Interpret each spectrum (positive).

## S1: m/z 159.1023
81.0684 3
95.0769 3
97.0645 29 C6H9O+ loss of C2H6O2
99.0783 3
114.1014 2
120.1517 3
123.0779 7
125.0040 3
140.9788 2
141.0910 100 C8H13O2+ loss of H2O
146.9601 2
155.0608 3
Assignment: C8H15O3+; most likely C8H14O3 as [M+H]+. No structure assigned. This scan alone may not settle the call. Observed at 61 s.

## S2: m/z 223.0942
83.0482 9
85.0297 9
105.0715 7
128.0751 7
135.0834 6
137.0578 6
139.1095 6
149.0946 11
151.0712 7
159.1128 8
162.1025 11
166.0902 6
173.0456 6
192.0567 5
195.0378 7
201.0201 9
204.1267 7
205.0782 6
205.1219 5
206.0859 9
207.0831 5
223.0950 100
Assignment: Ion formula probably C10H16NaO4+. This scan alone may not settle the call. Observed at 63 s.

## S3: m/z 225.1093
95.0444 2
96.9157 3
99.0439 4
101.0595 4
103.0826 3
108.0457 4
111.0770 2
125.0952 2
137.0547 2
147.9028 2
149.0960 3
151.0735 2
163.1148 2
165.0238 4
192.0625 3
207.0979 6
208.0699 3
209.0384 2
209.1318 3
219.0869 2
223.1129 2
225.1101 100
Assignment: Ion formula probably C10H18NaO4+. This scan alone may not settle the call. Observed at 65 s.

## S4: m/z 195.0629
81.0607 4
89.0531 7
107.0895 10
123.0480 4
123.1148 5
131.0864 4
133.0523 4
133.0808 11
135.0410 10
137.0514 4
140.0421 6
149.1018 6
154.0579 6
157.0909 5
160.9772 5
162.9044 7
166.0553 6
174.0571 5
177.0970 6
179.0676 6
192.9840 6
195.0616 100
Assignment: Ion formula probably C8H12NaO4+. This scan alone may not settle the call. Observed at 70 s.

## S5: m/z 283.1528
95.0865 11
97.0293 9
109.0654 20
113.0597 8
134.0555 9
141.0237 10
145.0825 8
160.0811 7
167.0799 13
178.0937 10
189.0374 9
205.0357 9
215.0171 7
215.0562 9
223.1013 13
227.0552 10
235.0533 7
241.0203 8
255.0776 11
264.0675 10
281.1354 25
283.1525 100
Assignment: Fragments with one fitting formula: 113.0597 C6H9O2+, 109.0654 C7H9O+. Observed at 71 s.

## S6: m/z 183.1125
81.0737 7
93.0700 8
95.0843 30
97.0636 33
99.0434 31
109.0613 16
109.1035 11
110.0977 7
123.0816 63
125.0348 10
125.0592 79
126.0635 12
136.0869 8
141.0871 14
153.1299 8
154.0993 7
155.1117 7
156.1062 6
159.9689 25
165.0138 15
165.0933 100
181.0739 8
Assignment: Ion formula probably C9H15N2O2+. This scan alone may not settle the call. Observed at 72 s.

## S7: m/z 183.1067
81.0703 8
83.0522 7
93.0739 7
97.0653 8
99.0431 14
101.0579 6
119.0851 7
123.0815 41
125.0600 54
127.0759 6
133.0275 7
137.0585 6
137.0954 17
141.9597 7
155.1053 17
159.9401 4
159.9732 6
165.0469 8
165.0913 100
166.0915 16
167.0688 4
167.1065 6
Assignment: Unknown. Observed at 72 s.

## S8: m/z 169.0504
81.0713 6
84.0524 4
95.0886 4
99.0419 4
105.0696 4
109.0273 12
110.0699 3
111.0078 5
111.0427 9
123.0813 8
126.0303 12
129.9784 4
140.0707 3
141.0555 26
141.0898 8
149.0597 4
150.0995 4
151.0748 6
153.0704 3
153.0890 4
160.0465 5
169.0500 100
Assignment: Composition C8H9O4+; not identified further. This scan alone may not settle the call. Observed at 80 s.

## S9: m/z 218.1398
99.0432 15 C5H7O2+
123.0828 8
137.0980 6
139.0758 3
144.0835 7
145.0881 3
147.0548 4
155.1103 5
165.0894 7
166.0976 6
167.1070 3
171.1521 3
173.0165 3
181.0895 8
181.1186 5
182.0897 4
183.1012 100 C10H15O3+ loss of H2O + NH3
184.1044 12
185.1194 8
194.0693 3
199.0963 4
201.1115 19 C10H17O4+ loss of NH3
Assignment: C10H20NO4+; most likely C10H16O4 as [M+NH4]+. No structure assigned. This scan alone may not settle the call. Observed at 81 s.
Candidates for C10H16O4 [M+NH4]+, with the chance of each: 6,9-dioxo-decanoic acid, CC(=O)CCC(=O)CCCCC(=O)O (0.05); 2-[1-(carboxymethyl)cyclohexyl]acetic acid, O=C(O)CC1(CC(=O)O)CCCCC1 (0.03); CC12CCC3(C)C(C)(OOC3(C)O1)O2 (0.03); other (0.89)

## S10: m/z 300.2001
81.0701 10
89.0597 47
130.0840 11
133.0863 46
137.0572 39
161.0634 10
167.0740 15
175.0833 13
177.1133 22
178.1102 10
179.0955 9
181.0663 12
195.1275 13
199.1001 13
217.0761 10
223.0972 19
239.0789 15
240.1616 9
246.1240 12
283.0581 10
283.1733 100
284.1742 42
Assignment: Ion formula probably C12H30NO7+. This scan alone may not settle the call. Observed at 86 s.

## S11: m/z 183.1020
93.0709 4
95.0873 4
97.0660 6
99.0463 3
106.9447 2
119.0835 6
123.0452 3
123.0790 11
125.0599 32 C7H9O2+ loss of C3H6O
127.0728 4
137.0964 12 C9H13O+ loss of CH2O2
138.0977 6
141.0893 5
147.0811 8 C10H11O+ loss of 2 H2O
152.0547 4
155.1096 10
159.9680 3
165.0907 70 C10H13O2+ loss of H2O
166.0908 2
167.0648 2
167.1055 3
183.1009 100 C10H15O3+ (precursor)
Assignment: C10H15O3+; most likely C10H14O3 as [M+H]+. No structure assigned. This scan alone may not settle the call. Observed at 87 s.

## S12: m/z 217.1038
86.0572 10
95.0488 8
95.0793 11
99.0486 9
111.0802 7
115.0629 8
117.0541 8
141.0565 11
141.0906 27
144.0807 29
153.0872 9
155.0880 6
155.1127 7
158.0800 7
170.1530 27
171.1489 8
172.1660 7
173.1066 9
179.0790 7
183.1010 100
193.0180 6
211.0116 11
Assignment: Unknown. Observed at 89 s.

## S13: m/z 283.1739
79.0523 6
89.0601 100 C4H9O2+
100.0455 7
133.0849 50 C6H13O3+
134.0867 9
158.9968 13
169.0814 9
177.1120 23 C8H17O4+
191.0536 7
195.1212 12
205.0828 6
207.1025 6
216.9725 7
223.0963 17
239.1489 22 C10H23O6+ loss of C2H4O
248.0970 6
258.0981 6
261.0704 6
264.1009 8
265.1383 10
267.1499 13
281.1301 6
Assignment: [M+H]+ of C12H26O7; best candidate, uncertain: Hexaethylene glycol, OCCOCCOCCOCCOCCOCCO. This scan alone may not settle the call. Observed at 93 s.
Candidates for C12H26O7 [M+H]+, with the chance of each: Hexaethylene glycol, OCCOCCOCCOCCOCCOCCO (0.53); other (0.47)

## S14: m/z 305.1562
109.0623 1 C5H10NaO+
122.0381 1
137.0330 1
137.0590 12 C8H9O2+
137.1772 1
138.0608 1
214.0974 1
245.1324 1
269.1394 1
303.1362 1
305.1566 100 C12H26NaO7+ (precursor)
Assignment: [M+Na]+ of C12H26O7; best candidate, uncertain: Hexaethylene glycol, OCCOCCOCCOCCOCCOCCO. This ion alone may not settle the call. Observed at 98 s.

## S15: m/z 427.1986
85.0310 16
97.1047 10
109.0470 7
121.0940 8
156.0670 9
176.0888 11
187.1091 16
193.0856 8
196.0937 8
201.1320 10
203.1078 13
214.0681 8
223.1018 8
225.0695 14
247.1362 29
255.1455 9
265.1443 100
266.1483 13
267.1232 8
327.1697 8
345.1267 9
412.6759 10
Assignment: Precursor loses C6H10O5 to 265.1443, C6H12O6 to 247.1362. Observed at 100 s.

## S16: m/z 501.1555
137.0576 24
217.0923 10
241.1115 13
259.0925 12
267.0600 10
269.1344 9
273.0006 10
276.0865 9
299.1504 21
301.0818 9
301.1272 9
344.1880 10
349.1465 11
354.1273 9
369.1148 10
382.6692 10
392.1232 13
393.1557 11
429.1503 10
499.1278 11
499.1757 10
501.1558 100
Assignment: Ion formula probably C20H30NaO13+. This scan alone may not settle the call. Observed at 100 s.

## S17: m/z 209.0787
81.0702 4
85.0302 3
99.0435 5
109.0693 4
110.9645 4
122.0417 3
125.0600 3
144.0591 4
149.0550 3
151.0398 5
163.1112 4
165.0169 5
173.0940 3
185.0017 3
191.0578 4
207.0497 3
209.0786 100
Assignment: Ion formula probably C9H14NaO4+. This scan alone may not settle the call. Observed at 106 s.

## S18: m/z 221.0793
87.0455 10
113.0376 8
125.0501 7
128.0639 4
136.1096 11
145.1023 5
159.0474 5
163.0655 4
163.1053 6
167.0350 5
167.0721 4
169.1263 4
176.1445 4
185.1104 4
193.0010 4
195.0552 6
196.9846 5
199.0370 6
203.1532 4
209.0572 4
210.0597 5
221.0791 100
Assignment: Ion formula probably C10H14NaO4+. This scan alone may not settle the call. Observed at 107 s.

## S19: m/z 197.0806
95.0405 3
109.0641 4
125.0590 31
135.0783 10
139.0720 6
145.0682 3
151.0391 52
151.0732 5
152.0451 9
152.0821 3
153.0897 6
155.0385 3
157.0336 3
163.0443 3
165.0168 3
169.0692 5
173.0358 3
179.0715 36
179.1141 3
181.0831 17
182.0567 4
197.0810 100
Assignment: Composition C10H13O4+; not identified further. This scan alone may not settle the call. Observed at 109 s.

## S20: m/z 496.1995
87.0435 7 C4H7O2+
115.0390 12 C5H7O3+
133.0486 14 C5H9O4+
153.0542 25 C8H9O3+
170.0570 9
185.0811 100 C9H13O4+
186.0958 8
187.0813 9
197.0744 9
223.1039 8
251.0874 7
251.1243 26
263.0969 10
267.1223 8 C14H19O5+
281.1143 9
283.1468 9
297.1347 7
299.1425 9
309.1630 7
313.1605 11
389.1426 8 C17H25O10+
494.1610 9
Assignment: C20H34NO13+; most likely C20H30O13 as [M+NH4]+. No structure assigned. This scan alone may not settle the call. Observed at 109 s.
Candidates for C20H30O13 [M+NH4]+, with the chance of each: COc1cc(OC2OC(COC3OCC(O)C(O)C3O)C(O)C(O)C2O)cc(OC)c1OC (0.11); COc1cc(OC2OC(COC3OC(CO)C(O)C3O)C(O)C(O)C2O)cc(OC)c1OC (0.08); Kelampayoside A, COc1cc(OC2OC(COC3OCC(O)(CO)C3O)C(O)C(O)C2O)cc(OC)c1OC (0.05); other (0.76)

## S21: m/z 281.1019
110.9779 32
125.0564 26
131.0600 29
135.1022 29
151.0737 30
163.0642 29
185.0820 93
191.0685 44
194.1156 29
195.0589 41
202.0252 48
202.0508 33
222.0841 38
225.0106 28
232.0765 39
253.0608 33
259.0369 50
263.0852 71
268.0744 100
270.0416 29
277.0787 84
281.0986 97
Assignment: Ion formula probably C14H17O6+. This scan alone may not settle the call. Much of the strong signal is not assigned to this ion. Observed at 111 s.

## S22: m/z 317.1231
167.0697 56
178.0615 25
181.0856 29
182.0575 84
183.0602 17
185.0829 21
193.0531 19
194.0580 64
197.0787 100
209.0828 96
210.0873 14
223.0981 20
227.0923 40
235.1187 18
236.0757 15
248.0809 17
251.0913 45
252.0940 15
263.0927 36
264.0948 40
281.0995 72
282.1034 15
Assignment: Composition C14H21O8+; not identified further. Possibly formed in the source. Observed at 112 s.
